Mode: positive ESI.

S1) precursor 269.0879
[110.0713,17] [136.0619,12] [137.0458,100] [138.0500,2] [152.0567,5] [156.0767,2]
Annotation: [M+H]+ of C10H12N4O5, probably Inosine, O=c1nc[nH]c2c1ncn2C1OC(CO)C(O)C1O. (p = 0.89). RT = 0.4 min.
Peak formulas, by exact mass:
137.0458 C5H5N4O+ from *n1cnc2c(=O)nc[nH]c21
110.0713 C5H8N3+
Chance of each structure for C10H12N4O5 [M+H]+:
Inosine, O=c1nc[nH]c2c1ncn2C1OC(CO)C(O)C1O: 0.89
none of these: 0.11

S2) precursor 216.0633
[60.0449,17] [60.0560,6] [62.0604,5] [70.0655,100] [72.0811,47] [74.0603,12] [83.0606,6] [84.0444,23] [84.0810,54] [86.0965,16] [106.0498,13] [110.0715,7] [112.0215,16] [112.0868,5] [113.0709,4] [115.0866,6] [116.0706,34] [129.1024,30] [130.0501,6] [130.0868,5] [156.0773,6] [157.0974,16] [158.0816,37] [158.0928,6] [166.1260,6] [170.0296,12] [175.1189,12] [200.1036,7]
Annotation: [M+H]+ of C5H14NO6P; best candidate, uncertain: glycerol-3-phosphoethanolamine, NCCOP(=O)(O)OCC(O)CO. This ion alone may not settle the call. (p = 0.62). RT = 0.3 min.
Peak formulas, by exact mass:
130.0501 C5H8NO3+ loss of H7O3P
116.0706 C5H10NO2+ loss of H5O4P
106.0498 C3H8NO3+
86.0965 C5H12N+
84.0810 C5H10N+
84.0444 C4H6NO+
74.0603 C3H8NO+
72.0811 C4H10N+
70.0655 C4H8N+
62.0604 C2H8NO+
60.0449 C2H6NO+

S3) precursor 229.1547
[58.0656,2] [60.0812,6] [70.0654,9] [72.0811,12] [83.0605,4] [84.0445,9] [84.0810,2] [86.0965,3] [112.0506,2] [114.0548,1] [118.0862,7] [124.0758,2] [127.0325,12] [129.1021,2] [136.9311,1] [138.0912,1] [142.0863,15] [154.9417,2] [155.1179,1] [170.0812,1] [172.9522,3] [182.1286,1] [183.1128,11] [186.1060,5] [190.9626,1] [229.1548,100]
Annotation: [M]+ of C11H21N2O3, probably Tmap, CC(C(=O)N1CCCC1C(=O)[O-])[N+](C)(C)C. (p = 0.72). RT = 0.4 min.
Peak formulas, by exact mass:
229.1548 C11H21N2O3+ precursor
183.1128 C9H15N2O2+ loss of C2H6O
170.0812 C8H12NO3+ loss of C3H9N
155.1179 C8H15N2O+ loss of C3H6O2
142.0863 C7H12NO2+ loss of C4H9NO
138.0912 C8H12NO+ loss of C3H9NO2
129.1021 C6H13N2O+
124.0758 C7H10NO+
118.0862 C5H12NO2+
114.0548 C5H8NO2+
86.0965 C5H12N+
84.0810 C5H10N+
84.0445 C4H6NO+
83.0605 C4H7N2+
72.0811 C4H10N+
70.0654 C4H8N+ pyrrolinium (proline/pyrrolidine immonium)
60.0812 C3H10N+ protonated trimethylamine
58.0656 C3H8N+
Chance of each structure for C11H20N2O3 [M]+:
Tmap, CC(C(=O)N1CCCC1C(=O)[O-])[N+](C)(C)C: 0.72
none of these: 0.28

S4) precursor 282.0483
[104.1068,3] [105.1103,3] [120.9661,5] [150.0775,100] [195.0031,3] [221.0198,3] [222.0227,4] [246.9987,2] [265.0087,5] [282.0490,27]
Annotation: Low-mass fragments fit 150.0775 C6H8N5+. Ranked ion formulas (unconfirmed): C10H12N5OS2+ 0.10. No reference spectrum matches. RT = 0.3 min

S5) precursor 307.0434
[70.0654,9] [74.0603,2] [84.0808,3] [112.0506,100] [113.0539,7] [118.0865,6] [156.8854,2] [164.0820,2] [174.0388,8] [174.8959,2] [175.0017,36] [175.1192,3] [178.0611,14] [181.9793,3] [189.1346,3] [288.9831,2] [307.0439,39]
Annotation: Precursor loses C5H8O4 to 175.0017. Low-mass fragments fit 112.0506 C4H6N3O+, 70.0654 C4H8N+. Ranked ion formulas (unconfirmed): C8H12N4O7P+ 0.09. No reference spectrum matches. RT = 0.3 min

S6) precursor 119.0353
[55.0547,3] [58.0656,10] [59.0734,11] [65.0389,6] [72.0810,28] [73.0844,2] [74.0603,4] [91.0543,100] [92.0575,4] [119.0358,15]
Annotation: Composition C5H3N4+; not identified further. This ion alone may not settle the call. RT = 0.3 min

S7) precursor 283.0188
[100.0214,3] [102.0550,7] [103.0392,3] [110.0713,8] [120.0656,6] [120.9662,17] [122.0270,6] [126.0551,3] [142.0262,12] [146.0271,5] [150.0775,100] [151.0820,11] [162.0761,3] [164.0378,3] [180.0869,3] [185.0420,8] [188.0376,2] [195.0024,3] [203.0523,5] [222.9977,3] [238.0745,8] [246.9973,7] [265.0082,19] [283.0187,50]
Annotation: Ion C6H13NaO9P+, likely [M+Na]+ of C6H13O9P; structure open. Some main peaks are unassigned, so the spectrum may be mixed. RT = 0.3 min

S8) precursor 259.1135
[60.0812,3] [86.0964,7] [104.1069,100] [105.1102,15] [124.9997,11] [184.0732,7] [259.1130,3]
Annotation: Composition C8H21NO6P+; not identified further. The selected precursor is its M+1 isotope peak. (p = 0.98). RT = 0.3 min

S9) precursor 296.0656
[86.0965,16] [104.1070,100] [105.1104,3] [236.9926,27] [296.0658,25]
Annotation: [M+K]+ of C8H20NO6P, probably Glycero-3-phosphocholine, C[N+](C)(C)CCOP(=O)([O-])OCC(O)CO. (p = 0.87). RT = 0.3 min.
Peak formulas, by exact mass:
296.0658 C8H20KNO6P+ precursor
236.9926 C5H11KO6P+ from *CCOP(=O)([O-])OCC(O)CO
104.1070 C5H14NO+ choline
86.0965 C5H12N+
Chance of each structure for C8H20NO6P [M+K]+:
Glycero-3-phosphocholine, C[N+](C)(C)CCOP(=O)([O-])OCC(O)CO: 0.87
none of these: 0.13

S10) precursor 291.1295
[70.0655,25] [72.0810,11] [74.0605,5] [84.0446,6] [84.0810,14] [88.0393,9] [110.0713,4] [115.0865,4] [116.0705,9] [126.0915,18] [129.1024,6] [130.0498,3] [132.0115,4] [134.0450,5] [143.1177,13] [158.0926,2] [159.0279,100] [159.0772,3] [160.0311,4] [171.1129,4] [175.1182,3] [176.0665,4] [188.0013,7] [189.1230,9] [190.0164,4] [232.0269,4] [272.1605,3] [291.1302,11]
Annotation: [M+H]+ of C10H18N4O6, probably Argininosuccinic acid, N=C(NCCCC(N)C(=O)O)NC(CC(=O)O)C(=O)O. (p = 0.78). RT = 0.3 min.
Peak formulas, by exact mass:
291.1302 C10H19N4O6+ precursor
189.1230 C8H17N2O3+
176.0665 C5H10N3O4+ from *NC(=N)NC(CC(=O)O)C(=O)O
159.0279 C4H5N3O4+•
143.1177 C7H15N2O+
134.0450 C4H8NO4+ from *NC(CC(=O)O)C(=O)O
129.1024 C6H13N2O+
126.0915 C7H12NO+
116.0705 C5H10NO2+ from *CCCC(N)C(=O)O
115.0865 C5H11N2O+
88.0393 C3H6NO2+
84.0810 C5H10N+
84.0446 C4H6NO+
74.0605 C3H8NO+
72.0810 C4H10N+
70.0655 C4H8N+
Chance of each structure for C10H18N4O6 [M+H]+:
Argininosuccinic acid, N=C(NCCCC(N)C(=O)O)NC(CC(=O)O)C(=O)O: 0.81
none of these: 0.19

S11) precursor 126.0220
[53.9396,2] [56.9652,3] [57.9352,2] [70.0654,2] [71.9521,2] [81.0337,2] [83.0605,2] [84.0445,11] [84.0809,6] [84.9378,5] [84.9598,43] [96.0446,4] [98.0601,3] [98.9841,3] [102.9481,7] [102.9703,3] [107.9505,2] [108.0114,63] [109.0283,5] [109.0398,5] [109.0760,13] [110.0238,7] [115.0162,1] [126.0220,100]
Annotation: [M+H]+ of C2H7NO3S: Taurine, NCCS(=O)(=O)O. RT = 0.4 min

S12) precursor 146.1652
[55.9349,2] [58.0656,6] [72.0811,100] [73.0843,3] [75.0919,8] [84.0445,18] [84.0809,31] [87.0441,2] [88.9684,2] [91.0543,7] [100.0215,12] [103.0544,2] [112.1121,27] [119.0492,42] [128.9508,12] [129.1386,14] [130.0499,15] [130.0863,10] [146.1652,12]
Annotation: [M+H]+ of C7H19N3, probably spermidine, NCCCCNCCCN. Some main peaks are unassigned, so the spectrum may be mixed. RT = 0.4 min

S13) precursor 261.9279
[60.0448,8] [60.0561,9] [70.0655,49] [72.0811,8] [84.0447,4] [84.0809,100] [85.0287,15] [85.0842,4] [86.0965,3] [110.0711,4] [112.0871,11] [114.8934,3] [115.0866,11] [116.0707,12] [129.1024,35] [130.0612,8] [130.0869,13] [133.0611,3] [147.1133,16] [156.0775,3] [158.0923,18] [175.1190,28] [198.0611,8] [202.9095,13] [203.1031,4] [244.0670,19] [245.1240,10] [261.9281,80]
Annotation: Reads as inorganic or metal-containing ion. A better scan would help confirm this. (p = 0.57). RT = 0.2 min

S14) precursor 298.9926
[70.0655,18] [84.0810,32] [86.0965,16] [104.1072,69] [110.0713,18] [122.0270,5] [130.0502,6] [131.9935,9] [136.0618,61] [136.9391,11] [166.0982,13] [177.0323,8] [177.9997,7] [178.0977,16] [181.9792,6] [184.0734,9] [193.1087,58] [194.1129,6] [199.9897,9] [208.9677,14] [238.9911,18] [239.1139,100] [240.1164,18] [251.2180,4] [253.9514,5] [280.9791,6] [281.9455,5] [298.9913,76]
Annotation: Precursor loses C6H10O5 to 136.9391. Low-mass fragments fit 86.0965 C5H12N+, 84.0810 C5H10N+, 70.0655 C4H8N+. Possible markers: 84.0810 (lysine or pipecolate immonium), 70.0655 (proline immonium). No confident formula. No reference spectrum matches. RT = 0.3 min

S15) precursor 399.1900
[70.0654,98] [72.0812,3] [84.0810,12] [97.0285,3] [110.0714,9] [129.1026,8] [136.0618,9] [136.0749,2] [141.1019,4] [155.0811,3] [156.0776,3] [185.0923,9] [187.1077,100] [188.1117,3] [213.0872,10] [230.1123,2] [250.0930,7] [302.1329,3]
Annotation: Low-mass fragments fit 136.0618 C5H6N5+, 129.1026 C6H13N2O+, 110.0714 C5H8N3+, 84.0810 C5H10N+, 70.0654 C4H8N+. Possible markers: 70.0654 (proline immonium). No confident formula. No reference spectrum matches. RT = 0.4 min

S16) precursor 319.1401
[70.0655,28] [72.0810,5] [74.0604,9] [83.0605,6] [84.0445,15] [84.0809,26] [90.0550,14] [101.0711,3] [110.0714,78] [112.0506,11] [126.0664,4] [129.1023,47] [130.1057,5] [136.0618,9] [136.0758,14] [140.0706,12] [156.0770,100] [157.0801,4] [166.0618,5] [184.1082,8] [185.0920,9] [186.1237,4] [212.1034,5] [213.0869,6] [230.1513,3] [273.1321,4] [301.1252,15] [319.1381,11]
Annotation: [M+H]+ of C15H18N4O4; probably YH dipeptide, NC(Cc1ccc(O)cc1)C(=O)NC(Cc1cnc[nH]1)C(=O)O or a near isomer. (p = 0.71). RT = 0.3 min.
Peak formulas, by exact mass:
319.1381 C15H19N4O4+ precursor
213.0869 C9H13N2O4+
212.1034 C9H14N3O3+
185.0920 C8H13N2O3+
184.1082 C8H14N3O2+
166.0618 C7H8N3O2+
156.0770 C6H10N3O2+
140.0706 C7H10NO2+
136.0758 C8H10NO+
129.1023 C6H13N2O+
126.0664 C5H8N3O+
112.0506 C4H6N3O+
110.0714 C5H8N3+
90.0550 C3H8NO2+
84.0809 C5H10N+
84.0445 C4H6NO+
83.0605 C4H7N2+
74.0604 C3H8NO+
72.0810 C4H10N+
70.0655 C4H8N+
Chance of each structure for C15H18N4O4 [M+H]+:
YH dipeptide, NC(Cc1ccc(O)cc1)C(=O)NC(Cc1cnc[nH]1)C(=O)O: 0.71
histidyltyrosine, NC(Cc1cnc[nH]1)C(=O)NC(Cc1ccc(O)cc1)C(=O)O: 0.04
none of these: 0.25

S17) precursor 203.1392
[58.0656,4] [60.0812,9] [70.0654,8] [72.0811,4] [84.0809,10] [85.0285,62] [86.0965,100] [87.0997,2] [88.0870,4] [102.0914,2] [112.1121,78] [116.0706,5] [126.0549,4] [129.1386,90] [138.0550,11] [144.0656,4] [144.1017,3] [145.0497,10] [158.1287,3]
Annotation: Ion C9H19N2O3+, likely [M+H]+ of C9H18N2O3; structure open. Likely class: Carboxylic acids and derivatives. (p = 0.77). RT = 0.4 min.
Peak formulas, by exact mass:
144.0656 C6H10NO3+ loss of C3H9N
129.1386 C7H17N2+ loss of C2H2O3
116.0706 C5H10NO2+ loss of C4H9NO
112.1121 C7H14N+ loss of C2H5NO3
86.0965 C5H12N+
85.0285 C4H5O2+
84.0809 C5H10N+
72.0811 C4H10N+
70.0654 C4H8N+
60.0812 C3H10N+

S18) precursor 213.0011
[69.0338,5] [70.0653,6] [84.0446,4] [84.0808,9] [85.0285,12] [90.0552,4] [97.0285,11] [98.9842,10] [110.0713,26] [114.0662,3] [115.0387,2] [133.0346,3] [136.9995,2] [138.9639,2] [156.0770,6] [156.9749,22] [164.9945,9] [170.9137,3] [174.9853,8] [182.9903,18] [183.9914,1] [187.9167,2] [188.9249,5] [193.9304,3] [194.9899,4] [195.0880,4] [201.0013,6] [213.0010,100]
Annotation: Reads as metal adduct ion. (p = 0.59). RT = 0.3 min

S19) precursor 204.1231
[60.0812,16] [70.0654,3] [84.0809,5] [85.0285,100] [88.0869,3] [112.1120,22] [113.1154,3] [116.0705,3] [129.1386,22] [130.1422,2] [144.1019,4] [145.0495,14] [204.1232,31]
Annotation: Tentatively Acetylcarnitine, CC(=O)OC(CC(=O)O)C[N+](C)(C)C or a related isomer (C9H18NO4, [M]+). (p = 0.70). RT = 0.3 min.
Peak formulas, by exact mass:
204.1232 C9H18NO4+ precursor
145.0495 C6H9O4+ loss of C3H9N
112.1120 C7H14N+ loss of C2H4O4
85.0285 C4H5O2+
84.0809 C5H10N+
60.0812 C3H10N+
Chance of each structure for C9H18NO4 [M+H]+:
Acetylcarnitine, CC(=O)OC(CC(=O)O)C[N+](C)(C)C: 0.30
none of these: 0.70

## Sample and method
Organism or sample type: Mus musculus
Mass spectrometer: Q Exactive
Preparation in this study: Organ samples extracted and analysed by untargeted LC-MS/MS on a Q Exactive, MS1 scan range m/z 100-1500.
Run details: sex: female
Title: ABX 3D Mouse Plates 22-28
